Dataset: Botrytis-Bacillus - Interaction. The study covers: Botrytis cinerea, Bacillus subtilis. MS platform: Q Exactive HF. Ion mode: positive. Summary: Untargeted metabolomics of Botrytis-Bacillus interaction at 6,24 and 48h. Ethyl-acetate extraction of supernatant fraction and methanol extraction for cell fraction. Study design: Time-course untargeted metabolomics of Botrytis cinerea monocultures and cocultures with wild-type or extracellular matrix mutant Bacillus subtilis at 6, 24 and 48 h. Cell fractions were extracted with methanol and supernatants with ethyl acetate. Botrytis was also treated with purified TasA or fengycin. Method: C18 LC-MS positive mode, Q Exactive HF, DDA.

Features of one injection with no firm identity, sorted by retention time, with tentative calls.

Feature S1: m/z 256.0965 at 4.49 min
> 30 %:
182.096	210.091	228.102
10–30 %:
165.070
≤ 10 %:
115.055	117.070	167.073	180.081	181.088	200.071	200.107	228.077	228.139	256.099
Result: Likely formula C15H13NO3 ([M+H]+, ion C15H14NO3+). Estimated probability 0.80.
Candidates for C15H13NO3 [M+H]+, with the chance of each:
- O=Cc1ccc2n1C(Cc1ccccc1)C(=O)OC2: 31%
- not listed: 69%
Peak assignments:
- 115.055 C9H7+
- 165.070 C13H9+ (loss of C2H5NO3)
- 180.081 C13H10N+ (loss of C2H4O3)
- 182.096 C13H12N+ (loss of C2H2O3)
- 210.091 C14H12NO+ (loss of CH2O2)
- 228.102 C14H14NO2+ (loss of CO)
- 256.099 C15H14NO3+ precursor

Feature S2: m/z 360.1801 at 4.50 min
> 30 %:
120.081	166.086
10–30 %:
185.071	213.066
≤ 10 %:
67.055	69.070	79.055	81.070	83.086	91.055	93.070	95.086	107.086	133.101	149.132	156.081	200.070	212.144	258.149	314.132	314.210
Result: Likely formula C20H25NO5 ([M+H]+, ion C20H26NO5+). A better scan would help confirm this. Estimated probability 0.90.
Peak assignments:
- 67.055 C5H7+
- 81.070 C6H9+
- 120.081 C8H10N+
- 149.132 C11H17+
- 166.086 C9H12NO2+
- 258.149 C16H20NO2+

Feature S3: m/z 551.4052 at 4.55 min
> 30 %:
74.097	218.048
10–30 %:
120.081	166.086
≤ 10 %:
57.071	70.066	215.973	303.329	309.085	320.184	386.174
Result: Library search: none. Formula: undetermined. Low-mass fragments fit 120.081 C8H10N+, 74.097 C4H12N+.

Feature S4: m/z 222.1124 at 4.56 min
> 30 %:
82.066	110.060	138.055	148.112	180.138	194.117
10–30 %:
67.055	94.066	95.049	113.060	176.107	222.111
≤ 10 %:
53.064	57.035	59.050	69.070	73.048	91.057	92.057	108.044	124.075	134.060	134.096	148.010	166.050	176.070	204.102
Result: Likely formula C12H15NO3 ([M+H]+, ion C12H16NO3+). Estimated probability 0.79.
Candidates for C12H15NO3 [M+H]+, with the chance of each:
- CCC(C)C1C(=O)OCc2ccc(C=O)n21: 24%
- Cc1ccc(C=O)n1C1C(=O)OC(C)C1C (in silico): 3%
- not listed: 73%
Peak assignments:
- 67.055 C5H7+
- 69.070 C5H9+
- 82.066 C5H8N+
- 94.066 C6H8N+
- 95.049 C6H7O+
- 108.044 C6H6NO+
- 110.060 C6H8NO+
- 113.060 C6H9O2+
- 138.055 C7H8NO2+ (loss of C5H8O)
- 148.112 C10H14N+ (loss of C2H2O3)
- 166.050 C8H8NO3+ (loss of C4H8)
- 176.107 C11H14NO+ (loss of CH2O2)
- 194.117 C11H16NO2+ (loss of CO)
- 204.102 C12H14NO2+ (loss of H2O)
- 222.111 C12H16NO3+ precursor

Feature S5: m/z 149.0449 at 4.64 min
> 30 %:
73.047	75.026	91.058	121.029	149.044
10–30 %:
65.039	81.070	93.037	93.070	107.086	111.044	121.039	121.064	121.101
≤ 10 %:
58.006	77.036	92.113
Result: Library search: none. Formula: undetermined. Low-mass fragments fit 111.044 C6H7O2+.

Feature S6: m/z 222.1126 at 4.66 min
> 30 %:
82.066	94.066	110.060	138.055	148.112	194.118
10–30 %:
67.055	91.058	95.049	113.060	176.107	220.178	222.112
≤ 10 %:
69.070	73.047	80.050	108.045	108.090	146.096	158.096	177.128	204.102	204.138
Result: Likely formula C12H15NO3 ([M+H]+, ion C12H16NO3+). Estimated probability 0.80.
Candidates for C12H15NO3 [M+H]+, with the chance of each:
- CCC(C)C1C(=O)OCc2ccc(C=O)n21: 24%
- Cc1ccc(C=O)n1C1C(=O)OC(C)C1C (in silico): 3%
- not listed: 73%
Peak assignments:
- 67.055 C5H7+
- 69.070 C5H9+
- 80.050 C5H6N+
- 82.066 C5H8N+
- 94.066 C6H8N+
- 95.049 C6H7O+
- 108.045 C6H6NO+
- 110.060 C6H8NO+
- 113.060 C6H9O2+
- 138.055 C7H8NO2+ (loss of C5H8O)
- 148.112 C10H14N+ (loss of C2H2O3)
- 176.107 C11H14NO+ (loss of CH2O2)
- 194.118 C11H16NO2+ (loss of CO)
- 204.102 C12H14NO2+ (loss of H2O)
- 222.112 C12H16NO3+ precursor

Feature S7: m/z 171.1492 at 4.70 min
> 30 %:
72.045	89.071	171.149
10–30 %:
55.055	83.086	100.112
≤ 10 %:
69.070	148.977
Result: Likely formula C9H18N2O ([M+H]+, ion C9H19N2O+). Estimated probability 0.90.
Candidates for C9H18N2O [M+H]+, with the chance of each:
- 3-Cyclohexyl-1,1-dimethylurea, CN(C)C(=O)NC1CCCCC1: 28%
- not listed: 72%
Peak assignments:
- 55.055 C4H7+
- 72.045 C3H6NO+ (loss of C6H13N)
- 83.086 C6H11+ (loss of C3H8N2O)
- 89.071 C3H9N2O+ (loss of C6H10)
- 100.112 C6H14N+ (loss of C3H5NO)
- 171.149 C9H19N2O+ precursor

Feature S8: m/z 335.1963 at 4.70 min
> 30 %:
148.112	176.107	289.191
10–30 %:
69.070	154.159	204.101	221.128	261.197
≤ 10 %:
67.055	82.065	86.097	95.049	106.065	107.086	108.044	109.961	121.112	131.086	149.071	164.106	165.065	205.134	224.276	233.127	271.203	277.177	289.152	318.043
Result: Likely formula C18H26N2O4 ([M+H]+, ion C18H27N2O4+). Class: Carboxylic acids and derivatives. Estimated probability 0.85.
Peak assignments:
- 69.070 C5H9+
- 82.065 C5H8N+
- 86.097 C5H12N+
- 95.049 C6H7O+
- 106.065 C7H8N+
- 107.086 C8H11+
- 108.044 C6H6NO+
- 131.086 C10H11+
- 148.112 C10H14N+
- 149.071 C8H9N2O+
- 154.159 C10H20N+
- 164.106 C10H14NO+
- 176.107 C11H14NO+
- 205.134 C12H17N2O+
- 221.128 C12H17N2O2+
- 261.197 C16H25N2O+ (loss of C2H2O3)
- 289.191 C17H25N2O2+ (loss of CH2O2)

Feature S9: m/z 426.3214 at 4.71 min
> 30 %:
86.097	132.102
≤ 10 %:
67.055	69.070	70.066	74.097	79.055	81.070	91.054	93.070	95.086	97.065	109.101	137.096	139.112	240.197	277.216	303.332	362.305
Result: Likely formula C24H43NO5 ([M+H]+, ion C24H44NO5+). Class: Carboxylic acids and derivatives. Estimated probability 0.77.
Peak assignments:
- 69.070 C5H9+
- 86.097 C5H12N+
- 132.102 C6H14NO2+
- 277.216 C18H29O2+

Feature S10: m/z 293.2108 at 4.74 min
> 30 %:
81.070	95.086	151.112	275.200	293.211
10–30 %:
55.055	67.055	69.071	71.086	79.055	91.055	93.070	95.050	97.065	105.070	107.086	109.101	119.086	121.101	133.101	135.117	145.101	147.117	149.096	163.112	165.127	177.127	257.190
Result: Ion formula C18H29O3+; adduct and structure open. Class: Fatty Acyls. Estimated probability 1.00.
Peak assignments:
- 55.055 C4H7+
- 67.055 C5H7+
- 69.071 C5H9+
- 71.086 C5H11+
- 79.055 C6H7+
- 81.070 C6H9+
- 91.055 C7H7+
- 93.070 C7H9+
- 95.050 C6H7O+
- 95.086 C7H11+
- 97.065 C6H9O+
- 105.070 C8H9+
- 107.086 C8H11+
- 109.101 C8H13+
- 119.086 C9H11+
- 121.101 C9H13+
- 133.101 C10H13+
- 135.117 C10H15+
- 145.101 C11H13+
- 147.117 C11H15+
- 149.096 C10H13O+
- 151.112 C10H15O+
- 163.112 C11H15O+
- 165.127 C11H17O+
- 177.127 C12H17O+
- 293.211 C18H29O3+ precursor

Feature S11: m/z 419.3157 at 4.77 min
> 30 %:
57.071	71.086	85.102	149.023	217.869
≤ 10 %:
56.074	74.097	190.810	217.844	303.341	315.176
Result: Likely formula C26H42O4 ([M+H]+, ion C26H43O4+). Estimated probability 0.95.
Candidates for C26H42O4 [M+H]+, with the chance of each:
- Diisononyl phthalate, CC(C)CCCCCCOC(=O)c1ccccc1C(=O)OCCCCCCC(C)C: 30%
- Bis(3,5,5-trimethylhexyl) phthalate, CC(CCOC(=O)c1ccccc1C(=O)OCCC(C)CC(C)(C)C)CC(C)(C)C: 5%
- bis(2,4-dimethylheptyl) benzene-1,2-dicarboxylate, CCCC(C)CC(C)COC(=O)c1ccccc1C(=O)OCC(C)CC(C)CCC: 3%
- not listed: 62%
Peak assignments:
- 57.071 C4H9+
- 71.086 C5H11+
- 85.102 C6H13+
- 149.023 C8H5O3+

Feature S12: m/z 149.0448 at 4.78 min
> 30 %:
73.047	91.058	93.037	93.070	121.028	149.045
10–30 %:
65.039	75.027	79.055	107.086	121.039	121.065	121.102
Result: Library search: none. Formula: undetermined. Low-mass fragments fit 79.055 C6H7+.

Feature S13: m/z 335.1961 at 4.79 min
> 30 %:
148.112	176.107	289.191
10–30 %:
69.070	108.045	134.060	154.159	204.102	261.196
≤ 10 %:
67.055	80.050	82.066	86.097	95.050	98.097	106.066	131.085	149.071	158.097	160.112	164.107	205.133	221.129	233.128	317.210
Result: Likely formula C18H26N2O4 ([M+H]+, ion C18H27N2O4+). Class: Carboxylic acids and derivatives. Estimated probability 0.86.
Peak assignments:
- 67.055 C5H7+
- 69.070 C5H9+
- 80.050 C5H6N+
- 82.066 C5H8N+
- 95.050 C6H7O+
- 106.066 C7H8N+
- 108.045 C6H6NO+
- 134.060 C8H8NO+
- 148.112 C10H14N+
- 149.071 C8H9N2O+
- 154.159 C10H20N+
- 164.107 C10H14NO+
- 176.107 C11H14NO+
- 204.102 C12H14NO2+
- 205.133 C12H17N2O+
- 221.129 C12H17N2O2+
- 261.196 C16H25N2O+ (loss of C2H2O3)
- 289.191 C17H25N2O2+ (loss of CH2O2)

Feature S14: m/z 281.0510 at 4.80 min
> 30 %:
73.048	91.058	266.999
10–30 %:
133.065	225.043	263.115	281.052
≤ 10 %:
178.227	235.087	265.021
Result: Likely siloxane background ion. Estimated probability 0.95.

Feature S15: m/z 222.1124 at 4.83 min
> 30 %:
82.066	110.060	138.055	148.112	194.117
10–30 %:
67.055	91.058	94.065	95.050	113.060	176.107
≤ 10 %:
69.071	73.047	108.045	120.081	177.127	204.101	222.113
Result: Likely formula C12H15NO3 ([M+H]+, ion C12H16NO3+). Estimated probability 0.80.
Candidates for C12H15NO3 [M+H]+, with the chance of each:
- CCC(C)C1C(=O)OCc2ccc(C=O)n21: 24%
- Cc1ccc(C=O)n1C1C(=O)OC(C)C1C (in silico): 3%
- not listed: 73%
Peak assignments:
- 67.055 C5H7+
- 69.071 C5H9+
- 82.066 C5H8N+
- 94.065 C6H8N+
- 95.050 C6H7O+
- 108.045 C6H6NO+
- 110.060 C6H8NO+
- 113.060 C6H9O2+
- 120.081 C8H10N+
- 138.055 C7H8NO2+ (loss of C5H8O)
- 148.112 C10H14N+ (loss of C2H2O3)
- 176.107 C11H14NO+ (loss of CH2O2)
- 194.117 C11H16NO2+ (loss of CO)
- 222.113 C12H16NO3+ precursor

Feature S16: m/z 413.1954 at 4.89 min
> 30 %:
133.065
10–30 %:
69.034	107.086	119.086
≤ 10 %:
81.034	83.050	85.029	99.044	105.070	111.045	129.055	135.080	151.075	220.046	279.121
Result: Best ion formula, uncertain: C24H29O6+. Estimated probability 0.66.
Peak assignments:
- 69.034 C4H5O+
- 81.034 C5H5O+
- 83.050 C5H7O+
- 107.086 C8H11+
- 111.045 C6H7O2+
- 119.086 C9H11+
- 129.055 C6H9O3+
- 133.065 C9H9O+
- 135.080 C9H11O+

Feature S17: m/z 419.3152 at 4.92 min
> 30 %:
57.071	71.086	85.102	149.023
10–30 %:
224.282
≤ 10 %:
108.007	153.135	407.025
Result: Likely formula C26H42O4 ([M+H]+, ion C26H43O4+). Class: Benzene and substituted derivatives. Estimated probability 0.97.
Candidates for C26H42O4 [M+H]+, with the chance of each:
- Diisononyl phthalate, CC(C)CCCCCCOC(=O)c1ccccc1C(=O)OCCCCCCC(C)C: 30%
- Bis(3,5,5-trimethylhexyl) phthalate, CC(CCOC(=O)c1ccccc1C(=O)OCCC(C)CC(C)(C)C)CC(C)(C)C: 5%
- bis(2,4-dimethylheptyl) benzene-1,2-dicarboxylate, CCCC(C)CC(C)COC(=O)c1ccccc1C(=O)OCC(C)CC(C)CCC: 3%
- not listed: 62%
Peak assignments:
- 57.071 C4H9+
- 71.086 C5H11+
- 85.102 C6H13+
- 149.023 C8H5O3+

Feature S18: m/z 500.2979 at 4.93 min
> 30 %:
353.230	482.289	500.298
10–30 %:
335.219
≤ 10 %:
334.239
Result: Likely formula C27H43NO6 ([M+Na]+, ion C27H43NNaO6+). A better scan would help confirm this. Estimated probability 0.87.
Peak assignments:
- 334.239 C20H32NO3+
- 353.230 C18H34NaO5+
- 482.289 C27H41NNaO5+ (loss of H2O)
- 500.298 C27H43NNaO6+ precursor

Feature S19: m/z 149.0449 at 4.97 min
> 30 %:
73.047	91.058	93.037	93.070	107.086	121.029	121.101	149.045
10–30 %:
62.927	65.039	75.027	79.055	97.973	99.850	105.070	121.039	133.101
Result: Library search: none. Formula: undetermined. Low-mass fragments fit 79.055 C6H7+.
